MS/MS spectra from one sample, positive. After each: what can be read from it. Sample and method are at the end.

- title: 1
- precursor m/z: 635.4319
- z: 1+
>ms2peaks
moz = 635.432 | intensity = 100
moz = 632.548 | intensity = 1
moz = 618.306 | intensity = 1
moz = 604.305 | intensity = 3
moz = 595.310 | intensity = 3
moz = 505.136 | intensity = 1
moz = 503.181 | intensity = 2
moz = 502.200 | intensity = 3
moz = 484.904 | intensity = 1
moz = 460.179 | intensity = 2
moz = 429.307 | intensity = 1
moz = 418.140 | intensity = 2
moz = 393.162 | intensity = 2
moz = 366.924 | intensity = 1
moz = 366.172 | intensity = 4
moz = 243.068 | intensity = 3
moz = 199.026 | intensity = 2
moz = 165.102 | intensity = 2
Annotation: Best ion formula, uncertain: C31H64NaO11+. Another ion of the same compound would help confirm this. Observed at 2.4 min.

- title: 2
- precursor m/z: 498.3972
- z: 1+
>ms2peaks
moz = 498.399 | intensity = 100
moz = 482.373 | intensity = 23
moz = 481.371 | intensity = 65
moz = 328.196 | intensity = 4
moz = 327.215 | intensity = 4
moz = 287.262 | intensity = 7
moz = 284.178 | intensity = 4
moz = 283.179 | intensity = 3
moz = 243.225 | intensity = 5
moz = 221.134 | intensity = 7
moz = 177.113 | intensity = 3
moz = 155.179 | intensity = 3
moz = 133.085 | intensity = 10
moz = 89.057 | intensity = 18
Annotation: Ion C25H56NO8+, likely [M+NH4]+ of C25H52O8; structure open. Class: Organooxygen compounds. This scan alone may not settle the call. Observed at 2.5 min.
Peak formulas, by exact mass: m/z 133.085 C6H13O3+; m/z 155.179 C11H23+; m/z 177.113 C8H17O4+; m/z 328.196 C13H30NO8+; m/z 481.371 C25H53O8+; m/z 498.399 precursor
Candidates for C25H52O8 [M+NH4]+, with the chance of each: CCCCCCCCCCCOCCOCCOCCOCCOCCOCCOCCO 42%; none of these 58%

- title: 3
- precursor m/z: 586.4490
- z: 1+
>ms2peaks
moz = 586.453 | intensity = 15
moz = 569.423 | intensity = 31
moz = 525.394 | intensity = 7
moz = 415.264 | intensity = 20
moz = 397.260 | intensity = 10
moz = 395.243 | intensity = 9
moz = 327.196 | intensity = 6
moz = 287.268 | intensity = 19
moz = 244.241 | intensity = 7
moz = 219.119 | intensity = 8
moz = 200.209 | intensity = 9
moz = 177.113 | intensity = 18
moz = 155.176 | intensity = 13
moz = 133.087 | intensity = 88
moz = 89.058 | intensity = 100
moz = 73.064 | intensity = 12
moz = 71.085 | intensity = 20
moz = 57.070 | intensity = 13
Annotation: Best ion formula, uncertain: C29H64NO10+. Observed at 2.5 min.
Peak formulas, by exact mass: m/z 57.070 C4H9+; m/z 71.085 C5H11+; m/z 73.064 C4H9O+; m/z 89.058 C4H9O2+; m/z 133.087 C6H13O3+; m/z 177.113 C8H17O4+; m/z 525.394 C27H57O9+; m/z 569.423 C29H61O10+; m/z 586.453 precursor
Candidates for C29H60O10 [M+NH4]+, with the chance of each: CCCCCCCCCCCOCCOCCOCCOCCOCCOCCOCCOCCOCCO 14%; none of these 86%

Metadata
Source: Antarctic bacteria
MS platform: Agilent QTOF
Preparation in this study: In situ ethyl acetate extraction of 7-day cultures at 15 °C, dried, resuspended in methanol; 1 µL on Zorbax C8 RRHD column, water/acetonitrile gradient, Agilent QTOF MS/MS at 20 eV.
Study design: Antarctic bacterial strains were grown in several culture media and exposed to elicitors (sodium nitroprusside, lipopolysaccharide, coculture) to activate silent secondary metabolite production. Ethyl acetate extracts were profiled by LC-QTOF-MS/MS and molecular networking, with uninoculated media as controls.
Treatment: sodium nitroprusside (SNP)
Medium: YEME
Study: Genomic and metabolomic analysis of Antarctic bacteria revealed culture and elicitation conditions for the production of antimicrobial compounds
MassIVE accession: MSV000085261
